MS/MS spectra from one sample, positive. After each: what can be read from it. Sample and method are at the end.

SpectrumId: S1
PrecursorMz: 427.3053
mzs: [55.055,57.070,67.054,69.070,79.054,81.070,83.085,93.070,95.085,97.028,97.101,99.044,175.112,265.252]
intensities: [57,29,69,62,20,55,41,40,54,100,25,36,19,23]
Mass differences fit C6H10O5 to 265.252. By mass alone: 99.044 C5H7O2+, 97.101 C7H13+, 97.028 C5H5O2+, 95.085 C7H11+, 93.070 C7H9+, 83.085 C6H11+, 81.070 C6H9+, 79.054 C6H7+, 69.070 C5H9+, 67.054 C5H7+, 57.070 C4H9+, 55.055 C4H7+. Formula: undetermined. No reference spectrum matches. Collision energy 27.5.

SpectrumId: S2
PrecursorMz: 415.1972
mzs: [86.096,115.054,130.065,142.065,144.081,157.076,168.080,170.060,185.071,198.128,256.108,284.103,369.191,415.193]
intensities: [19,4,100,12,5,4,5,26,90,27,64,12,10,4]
Tentative composition C21H27N4O5+. Collision energy 27.5.
Peaks:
- 86.096 C5H12N+
- 130.065 C9H8N+
- 142.065 C10H8N+
- 144.081 C10H10N+
- 168.080 C12H10N+
- 170.060 C11H8NO+
- 185.071 C11H9N2O+
- 198.128 C14H16N+
- 256.108 C14H14N3O2+ loss of C7H13NO3
- 284.103 C15H14N3O3+ loss of C6H13NO2
- 369.191 C20H25N4O3+ loss of CH2O2
- 415.193 C21H27N4O5+ precursor

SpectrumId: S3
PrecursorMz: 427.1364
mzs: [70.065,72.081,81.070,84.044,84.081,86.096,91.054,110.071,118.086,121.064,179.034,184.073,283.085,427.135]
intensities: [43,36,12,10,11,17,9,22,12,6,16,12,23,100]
By mass alone: 121.064 C8H9O+, 118.086 C5H12NO2+, 110.071 C5H8N3+, 91.054 C7H7+, 86.096 C5H12N+, 84.081 C5H10N+, 84.044 C4H6NO+, 81.070 C6H9+, 72.081 C4H10N+, 70.065 C4H8N+. Possible markers: 110.071 (histidine immonium), 91.054 (benzyl or tropylium), 84.081 (lysine or pipecolate immonium). Ranked ion formulas (unconfirmed): C19H19N6O6+ (score 0.23, explains 100%). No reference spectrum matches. Collision energy 27.5.

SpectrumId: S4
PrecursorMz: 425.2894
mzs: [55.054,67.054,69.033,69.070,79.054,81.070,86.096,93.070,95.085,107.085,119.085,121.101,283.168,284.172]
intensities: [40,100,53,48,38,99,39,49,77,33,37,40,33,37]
By mass alone: 121.101 C9H13+, 119.085 C9H11+, 107.085 C8H11+, 95.085 C7H11+, 93.070 C7H9+, 86.096 C5H12N+, 81.070 C6H9+, 79.054 C6H7+, 69.070 C5H9+, 69.033 C4H5O+, 67.054 C5H7+, 55.054 C4H7+. Possible markers: 86.096 (leucine or isoleucine immonium). Formula: undetermined. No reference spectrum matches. Collision energy 27.5.

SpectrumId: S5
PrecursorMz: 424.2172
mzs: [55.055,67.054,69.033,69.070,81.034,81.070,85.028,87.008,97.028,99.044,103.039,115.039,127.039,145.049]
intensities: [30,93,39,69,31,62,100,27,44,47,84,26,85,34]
Tentative composition C18H34NO10+. Collision energy 27.5.
Peaks:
- 55.055 C4H7+
- 67.054 C5H7+
- 69.033 C4H5O+
- 69.070 C5H9+
- 81.034 C5H5O+
- 81.070 C6H9+
- 85.028 C4H5O2+
- 87.008 C3H3O3+
- 97.028 C5H5O2+
- 99.044 C5H7O2+
- 103.039 C4H7O3+
- 115.039 C5H7O3+
- 127.039 C6H7O3+
- 145.049 C6H9O4+

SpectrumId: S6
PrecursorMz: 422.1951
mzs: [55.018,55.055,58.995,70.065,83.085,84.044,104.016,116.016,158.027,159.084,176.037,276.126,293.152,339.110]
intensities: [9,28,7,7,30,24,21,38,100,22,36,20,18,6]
Likely formula C17H31N3O7S ([M+H]+, ion C17H32N3O7S+). Collision energy 27.5.
Peaks:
- 55.018 C3H3O+
- 55.055 C4H7+
- 58.995 C2H3S+
- 70.065 C4H8N+
- 83.085 C6H11+
- 84.044 C4H6NO+
- 104.016 C3H6NOS+
- 116.016 C4H6NOS+
- 158.027 C6H8NO2S+
- 159.084 C8H15OS+
- 176.037 C6H10NO3S+
- 276.126 C12H22NO4S+ loss of C5H10N2O3
- 293.152 C12H25N2O4S+ loss of C5H7NO3

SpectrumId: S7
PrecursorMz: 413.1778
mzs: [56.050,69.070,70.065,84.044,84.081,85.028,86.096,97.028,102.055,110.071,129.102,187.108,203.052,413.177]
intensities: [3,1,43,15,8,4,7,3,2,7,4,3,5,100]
By mass alone: 129.102 C6H13N2O+, 110.071 C5H8N3+, 102.055 C4H8NO2+, 97.028 C5H5O2+, 86.096 C5H12N+, 85.028 C4H5O2+, 84.081 C5H10N+, 84.044 C4H6NO+, 70.065 C4H8N+, 56.050 C3H6N+. Possible markers: 110.071 (histidine immonium), 86.096 (leucine or isoleucine immonium), 84.081 (lysine or pipecolate immonium). Ranked ion formulas (unconfirmed): C16H25N6O7+ (score 0.24, explains 97%). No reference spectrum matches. Collision energy 27.5.

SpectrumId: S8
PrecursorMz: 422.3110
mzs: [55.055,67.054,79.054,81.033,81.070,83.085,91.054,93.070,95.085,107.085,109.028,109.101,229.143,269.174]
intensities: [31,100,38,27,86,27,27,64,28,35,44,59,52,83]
A weak lead: MG 18:1;O3, C21H40O7, [M+NH4]+. Collision energy 27.5.
Peaks:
- 55.055 C4H7+
- 67.054 C5H7+
- 79.054 C6H7+
- 81.033 C5H5O+
- 81.070 C6H9+
- 83.085 C6H11+
- 91.054 C7H7+
- 93.070 C7H9+
- 95.085 C7H11+
- 107.085 C8H11+
- 109.028 C6H5O2+
- 109.101 C8H13+
- 229.143 C12H21O4+ loss of C9H23NO3

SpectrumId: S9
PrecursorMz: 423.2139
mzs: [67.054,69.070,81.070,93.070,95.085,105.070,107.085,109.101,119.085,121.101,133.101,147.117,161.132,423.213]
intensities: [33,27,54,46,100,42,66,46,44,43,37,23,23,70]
By mass alone: 161.132 C12H17+, 147.117 C11H15+, 133.101 C10H13+, 121.101 C9H13+, 119.085 C9H11+, 109.101 C8H13+, 107.085 C8H11+, 105.070 C8H9+, 95.085 C7H11+, 93.070 C7H9+, 81.070 C6H9+, 69.070 C5H9+, 67.054 C5H7+. Ranked ion formulas (unconfirmed): C19H36O8P+ (score 0.36, explains 100%); C24H32NaO5+ (score 0.14, explains 100%); C30H31S+ (score 0.08, explains 100%). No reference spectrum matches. Collision energy 27.5.

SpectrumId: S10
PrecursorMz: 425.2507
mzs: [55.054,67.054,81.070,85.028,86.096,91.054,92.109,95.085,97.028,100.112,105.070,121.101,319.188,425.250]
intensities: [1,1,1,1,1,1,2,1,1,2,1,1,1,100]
By mass alone: 121.101 C9H13+, 105.070 C8H9+, 100.112 C6H14N+, 97.028 C5H5O2+, 95.085 C7H11+, 91.054 C7H7+, 86.096 C5H12N+, 85.028 C4H5O2+, 81.070 C6H9+, 67.054 C5H7+, 55.054 C4H7+. Possible markers: 91.054 (benzyl or tropylium), 86.096 (leucine or isoleucine immonium). Formula: undetermined. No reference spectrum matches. Collision energy 27.5.

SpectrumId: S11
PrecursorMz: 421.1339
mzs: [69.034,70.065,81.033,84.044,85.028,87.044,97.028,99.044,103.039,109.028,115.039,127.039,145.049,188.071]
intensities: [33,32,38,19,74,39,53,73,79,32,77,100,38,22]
Mass differences fit C12H20O10 to 97.028. By mass alone: 145.049 C6H9O4+, 127.039 C6H7O3+, 115.039 C5H7O3+, 109.028 C6H5O2+, 103.039 C4H7O3+, 99.044 C5H7O2+, 97.028 C5H5O2+, 87.044 C4H7O2+, 85.028 C4H5O2+, 84.044 C4H6NO+, 81.033 C5H5O+, 70.065 C4H8N+, 69.034 C4H5O+. Possible markers: 84.044 (glutamate or glutamine fragment), 70.065 (proline immonium). Formula: undetermined. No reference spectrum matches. Collision energy 27.5.

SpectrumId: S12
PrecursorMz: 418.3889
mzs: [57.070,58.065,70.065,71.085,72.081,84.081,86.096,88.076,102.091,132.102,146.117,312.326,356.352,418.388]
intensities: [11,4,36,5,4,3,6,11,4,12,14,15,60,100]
Likely CCCCCCCCCCCCCCCCN(CCOCCO)CCOCCO or a close isomer (C24H51NO4, [M+H]+). Class: Organonitrogen compounds. Collision energy 27.5.
Candidates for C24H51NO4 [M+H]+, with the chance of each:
- 0.74 CCCCCCCCCCCCCCCCN(CCOCCO)CCOCCO
- 0.26 other
Peaks:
- 57.070 C4H9+
- 58.065 C3H8N+
- 70.065 C4H8N+
- 71.085 C5H11+
- 72.081 C4H10N+
- 84.081 C5H10N+
- 86.096 C5H12N+
- 88.076 C4H10NO+
- 102.091 C5H12NO+
- 132.102 C6H14NO2+
- 146.117 C7H16NO2+
- 312.326 C20H42NO+ loss of C4H10O3
- 356.352 C22H46NO2+ loss of C2H6O2
- 418.388 C24H52NO4+ precursor

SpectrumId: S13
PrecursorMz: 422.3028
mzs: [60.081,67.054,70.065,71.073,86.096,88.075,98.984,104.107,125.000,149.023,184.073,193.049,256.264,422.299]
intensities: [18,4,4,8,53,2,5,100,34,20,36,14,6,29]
Tentative composition C21H45NO5P+. Collision energy 27.5.
Candidates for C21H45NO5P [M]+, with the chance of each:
- 0.10 CCCCCCCCCCCCCCCC(=O)OP(=O)(O)OCC[N+](C)(C)C
- 0.90 other
Peaks:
- 60.081 C3H10N+
- 86.096 C5H12N+
- 98.984 H4O4P+
- 104.107 C5H14NO+
- 125.000 C2H6O4P+
- 184.073 C5H15NO4P+
- 256.264 C16H34NO+ loss of C5H11O4P
- 422.299 C21H45NO5P+ precursor

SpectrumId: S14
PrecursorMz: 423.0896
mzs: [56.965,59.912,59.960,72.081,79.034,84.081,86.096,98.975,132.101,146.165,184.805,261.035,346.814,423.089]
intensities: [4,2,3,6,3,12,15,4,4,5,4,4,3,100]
Mass differences fit C6H10O5 to 261.035. By mass alone: 146.165 C7H20N3+, 86.096 C5H12N+, 84.081 C5H10N+, 72.081 C4H10N+. Possible markers: 86.096 (leucine or isoleucine immonium), 84.081 (lysine or pipecolate immonium). Formula: undetermined. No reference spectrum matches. Collision energy 27.5.

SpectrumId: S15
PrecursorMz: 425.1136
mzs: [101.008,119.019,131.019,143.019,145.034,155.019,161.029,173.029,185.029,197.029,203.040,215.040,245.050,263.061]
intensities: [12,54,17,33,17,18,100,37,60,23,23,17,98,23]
Mass differences fit C6H10O5 to 263.061, C6H12O6 to 245.050, C12H20O10 to 101.008. Formula: undetermined. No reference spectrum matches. Collision energy 27.5.

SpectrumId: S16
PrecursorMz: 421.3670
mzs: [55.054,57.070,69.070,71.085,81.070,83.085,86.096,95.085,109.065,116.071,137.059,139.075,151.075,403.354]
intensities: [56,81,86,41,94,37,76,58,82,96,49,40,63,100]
By mass alone: 116.071 C5H10NO2+, 109.065 C7H9O+, 95.085 C7H11+, 86.096 C5H12N+, 83.085 C6H11+, 81.070 C6H9+, 71.085 C5H11+, 69.070 C5H9+, 57.070 C4H9+, 55.054 C4H7+. Possible markers: 86.096 (leucine or isoleucine immonium). Formula: undetermined. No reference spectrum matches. Collision energy 27.5.

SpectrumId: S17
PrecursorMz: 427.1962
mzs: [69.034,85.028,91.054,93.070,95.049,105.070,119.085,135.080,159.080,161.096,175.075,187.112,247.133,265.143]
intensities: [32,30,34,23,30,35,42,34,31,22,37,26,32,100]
Mass differences fit C6H10O5 to 265.143, C6H12O6 to 247.133. By mass alone: 135.080 C9H11O+, 119.085 C9H11+, 105.070 C8H9+, 95.049 C6H7O+, 93.070 C7H9+, 91.054 C7H7+, 85.028 C4H5O2+, 69.034 C4H5O+. Possible markers: 91.054 (benzyl or tropylium). Formula: undetermined. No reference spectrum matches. Collision energy 27.5.

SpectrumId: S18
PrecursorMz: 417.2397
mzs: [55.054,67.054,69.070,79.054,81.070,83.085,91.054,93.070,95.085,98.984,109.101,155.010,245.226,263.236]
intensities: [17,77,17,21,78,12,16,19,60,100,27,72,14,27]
Tentative composition C21H38O6P+. Collision energy 27.5.
Candidates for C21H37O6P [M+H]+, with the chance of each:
- 0.43 CPA(18:2(9Z,12Z)/0:0), CCCCCC=CCC=CCCCCCCCC(=O)OCC1COP(=O)(O)O1
- 0.57 other
Peaks:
- 55.054 C4H7+
- 67.054 C5H7+
- 69.070 C5H9+
- 79.054 C6H7+
- 81.070 C6H9+
- 83.085 C6H11+
- 91.054 C7H7+
- 93.070 C7H9+
- 95.085 C7H11+
- 98.984 H4O4P+
- 109.101 C8H13+
- 155.010 C3H8O5P+
- 245.226 C18H29+ loss of C3H9O6P
- 263.236 C18H31O+ loss of C3H7O5P

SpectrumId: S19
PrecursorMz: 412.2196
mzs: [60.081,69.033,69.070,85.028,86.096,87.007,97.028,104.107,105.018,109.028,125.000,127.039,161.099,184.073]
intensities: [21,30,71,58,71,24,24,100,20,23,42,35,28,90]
By mass alone: 127.039 C6H7O3+, 109.028 C6H5O2+, 105.018 C3H5O4+, 104.107 C5H14NO+, 97.028 C5H5O2+, 87.007 C3H3O3+, 86.096 C5H12N+, 85.028 C4H5O2+, 69.070 C5H9+, 69.033 C4H5O+, 60.081 C3H10N+. Possible markers: 104.107 (choline), 85.028 (the acylcarnitine marker). Formula: undetermined. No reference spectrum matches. Collision energy 27.5.

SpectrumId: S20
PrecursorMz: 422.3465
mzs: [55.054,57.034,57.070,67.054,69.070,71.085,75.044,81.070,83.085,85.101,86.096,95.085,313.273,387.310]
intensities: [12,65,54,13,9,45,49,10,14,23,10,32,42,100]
[M+NH4]+ of C22H44O6; a weak lead is [3-(2,3-dihydroxypropoxy)-2-hydroxypropyl] hexadecanoate, CCCCCCCCCCCCCCCC(=O)OCC(O)COCC(O)CO or something close to it. Class: Glycerolipids. Collision energy 27.5.
Candidates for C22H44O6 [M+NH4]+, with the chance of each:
- 0.42 [3-(2,3-dihydroxypropoxy)-2-hydroxypropyl] hexadecanoate, CCCCCCCCCCCCCCCC(=O)OCC(O)COCC(O)CO
- 0.05 CC(C)CCCCCCCCCCCCC(=O)OCC(O)COCC(O)CO
- 0.05 CCCCCCCCCCCCCCCC(=O)OC(CO)COCC(O)CO (in silico)
- 0.04 [2-(2,3-dihydroxypropoxy)-3-hydroxypropyl] hexadecanoate, CCCCCCCCCCCCCCCC(=O)OCC(CO)OCC(O)CO
- 0.44 other
Peaks:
- 55.054 C4H7+
- 57.034 C3H5O+
- 57.070 C4H9+
- 67.054 C5H7+
- 69.070 C5H9+
- 71.085 C5H11+
- 75.044 C3H7O2+
- 81.070 C6H9+
- 83.085 C6H11+
- 85.101 C6H13+
- 95.085 C7H11+
- 313.273 C19H37O3+ loss of C3H11NO3
- 387.310 C22H43O5+ loss of H2O + NH3

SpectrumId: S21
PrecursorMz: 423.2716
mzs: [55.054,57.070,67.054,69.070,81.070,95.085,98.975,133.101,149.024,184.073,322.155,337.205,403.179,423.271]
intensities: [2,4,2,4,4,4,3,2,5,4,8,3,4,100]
By mass alone: 133.101 C10H13+, 95.085 C7H11+, 81.070 C6H9+, 69.070 C5H9+, 67.054 C5H7+, 57.070 C4H9+, 55.054 C4H7+. Formula: undetermined. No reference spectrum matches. Collision energy 27.5.

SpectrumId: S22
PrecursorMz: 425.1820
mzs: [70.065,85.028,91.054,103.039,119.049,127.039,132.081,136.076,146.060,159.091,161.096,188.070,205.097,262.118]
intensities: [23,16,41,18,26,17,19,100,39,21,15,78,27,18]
[M+H]+ of C22H24N4O5; a weak lead is NC(Cc1ccc(O)cc1)C(=O)NCC(=O)NC(Cc1c[nH]c2ccccc12)C(=O)O or something close to it. Collision energy 27.5.
Candidates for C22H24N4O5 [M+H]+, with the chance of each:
- 0.66 NC(Cc1ccc(O)cc1)C(=O)NCC(=O)NC(Cc1c[nH]c2ccccc12)C(=O)O
- 0.34 other
Peaks:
- 70.065 C4H8N+
- 85.028 C4H5O2+
- 91.054 C7H7+
- 103.039 C4H7O3+
- 119.049 C8H7O+
- 127.039 C6H7O3+
- 132.081 C9H10N+
- 136.076 C8H10NO+
- 146.060 C9H8NO+
- 159.091 C10H11N2+
- 161.096 C11H13O+
- 188.070 C11H10NO2+
- 205.097 C11H13N2O2+
- 262.118 C13H16N3O3+ loss of C9H9NO2

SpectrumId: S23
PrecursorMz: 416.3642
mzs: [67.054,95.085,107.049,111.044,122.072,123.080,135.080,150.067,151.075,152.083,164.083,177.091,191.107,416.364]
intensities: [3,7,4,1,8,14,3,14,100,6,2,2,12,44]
By mass alone: 123.080 C8H11O+, 95.085 C7H11+. Formula: undetermined. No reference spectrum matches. Collision energy 27.5.

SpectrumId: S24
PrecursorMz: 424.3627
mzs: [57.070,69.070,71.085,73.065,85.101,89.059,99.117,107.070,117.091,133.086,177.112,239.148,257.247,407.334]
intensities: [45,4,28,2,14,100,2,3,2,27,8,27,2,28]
Likely Laureth-5, CCCCCCCCCCCCOCCOCCOCCOCCOCCO or a close isomer (C22H46O6, [M+NH4]+). Class: Organooxygen compounds. Collision energy 27.5.
Candidates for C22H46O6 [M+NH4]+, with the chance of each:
- 0.75 Laureth-5, CCCCCCCCCCCCOCCOCCOCCOCCOCCO
- 0.25 other
Peaks:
- 57.070 C4H9+
- 71.085 C5H11+
- 85.101 C6H13+
- 239.148 C10H23O6+ loss of C12H27N

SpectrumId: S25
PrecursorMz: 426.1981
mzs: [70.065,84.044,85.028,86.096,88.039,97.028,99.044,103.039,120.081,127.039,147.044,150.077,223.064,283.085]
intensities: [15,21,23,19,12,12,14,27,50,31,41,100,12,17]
By mass alone: 150.077 C6H8N5+, 127.039 C6H7O3+, 120.081 C8H10N+, 103.039 C4H7O3+, 99.044 C5H7O2+, 97.028 C5H5O2+, 88.039 C3H6NO2+, 86.096 C5H12N+, 85.028 C4H5O2+, 84.044 C4H6NO+, 70.065 C4H8N+. Possible markers: 120.081 (phenylalanine immonium), 86.096 (leucine or isoleucine immonium), 84.044 (glutamate or glutamine fragment). Ranked ion formulas (unconfirmed): C18H28N5O7+ (score 0.28, explains 93%). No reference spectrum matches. Collision energy 27.5.

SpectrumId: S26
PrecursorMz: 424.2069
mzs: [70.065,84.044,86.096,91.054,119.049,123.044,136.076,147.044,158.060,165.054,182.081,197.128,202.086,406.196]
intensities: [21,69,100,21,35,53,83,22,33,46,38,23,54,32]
Likely formula C20H29N3O7 ([M+H]+, ion C20H30N3O7+). Collision energy 27.5.
Candidates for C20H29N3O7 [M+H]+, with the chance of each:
- 0.07 Leu-Glu-Tyr, CC(C)CC(N)C(=O)NC(CCC(=O)O)C(=O)NC(Cc1ccc(O)cc1)C(=O)O
- 0.05 Ile-Glu-Tyr, CCC(C)C(N)C(=O)NC(CCC(=O)O)C(=O)NC(Cc1ccc(O)cc1)C(=O)O
- 0.05 Glu-Ile-Tyr, CCC(C)C(NC(=O)C(N)CCC(=O)O)C(=O)NC(Cc1ccc(O)cc1)C(=O)O
- 0.04 CC(C)CC(NC(=O)CCC(N)C(=O)O)C(=O)NC(Cc1ccc(O)cc1)C(=O)O (in silico)
- 0.79 other
Peaks:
- 70.065 C4H8N+
- 84.044 C4H6NO+
- 86.096 C5H12N+
- 91.054 C7H7+
- 119.049 C8H7O+
- 123.044 C7H7O2+
- 136.076 C8H10NO+
- 147.044 C9H7O2+
- 158.060 C10H8NO+
- 165.054 C9H9O3+
- 182.081 C9H12NO3+
- 197.128 C10H17N2O2+
- 202.086 C12H12NO2+
- 406.196 C20H28N3O6+ loss of H2O

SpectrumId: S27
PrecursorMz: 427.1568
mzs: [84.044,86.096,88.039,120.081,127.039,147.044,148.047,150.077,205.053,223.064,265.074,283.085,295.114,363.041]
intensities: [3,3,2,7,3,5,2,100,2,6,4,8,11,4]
Likely formula C16H22N6O8 ([M+H]+, ion C16H23N6O8+). Class: Purine nucleosides. Collision energy 27.5.
Candidates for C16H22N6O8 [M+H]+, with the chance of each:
- 0.51 CC(O)C(NC(=O)N(C)c1ncnc2c1ncn2C1OC(CO)C(O)C1O)C(=O)O
- 0.49 other
Peaks:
- 120.081 C8H10N+
- 147.044 C9H7O2+
- 150.077 C6H8N5+
- 295.114 C11H15N6O4+ loss of C5H8O4

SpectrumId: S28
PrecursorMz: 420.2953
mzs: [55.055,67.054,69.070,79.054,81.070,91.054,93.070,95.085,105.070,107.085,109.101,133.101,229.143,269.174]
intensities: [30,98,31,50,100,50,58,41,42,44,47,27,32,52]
Likely formula C21H38O7 ([M+NH4]+, ion C21H42NO7+). Collision energy 27.5.
Peaks:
- 55.055 C4H7+
- 67.054 C5H7+
- 69.070 C5H9+
- 79.054 C6H7+
- 81.070 C6H9+
- 91.054 C7H7+
- 93.070 C7H9+
- 95.085 C7H11+
- 105.070 C8H9+
- 107.085 C8H11+
- 109.101 C8H13+
- 133.101 C10H13+
- 229.143 C12H21O4+ loss of C9H21NO3

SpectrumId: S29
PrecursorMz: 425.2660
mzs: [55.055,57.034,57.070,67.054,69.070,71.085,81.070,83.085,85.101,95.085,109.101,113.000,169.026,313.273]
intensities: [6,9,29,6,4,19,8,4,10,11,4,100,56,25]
[M+H]+ of C20H41O7P; a weak lead is CCCCCCCCCCCCCCCC(=O)OCC(O)COP(=O)(O)OC or something close to it. Class: Glycerophospholipids. Collision energy 27.5.
Candidates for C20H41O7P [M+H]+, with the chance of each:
- 0.68 CCCCCCCCCCCCCCCC(=O)OCC(O)COP(=O)(O)OC
- 0.03 CCCCCCCCCCCCCCCC(=O)OC(CO)COP(=O)(O)OC (in silico)
- 0.29 other
Peaks:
- 55.055 C4H7+
- 57.034 C3H5O+
- 57.070 C4H9+
- 67.054 C5H7+
- 69.070 C5H9+
- 71.085 C5H11+
- 81.070 C6H9+
- 83.085 C6H11+
- 85.101 C6H13+
- 95.085 C7H11+
- 109.101 C8H13+
- 113.000 CH6O4P+
- 169.026 C4H10O5P+
- 313.273 C19H37O3+ loss of CH5O4P

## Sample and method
Species named by the depositors: Glycine max
Instrument: Q Exactive
Data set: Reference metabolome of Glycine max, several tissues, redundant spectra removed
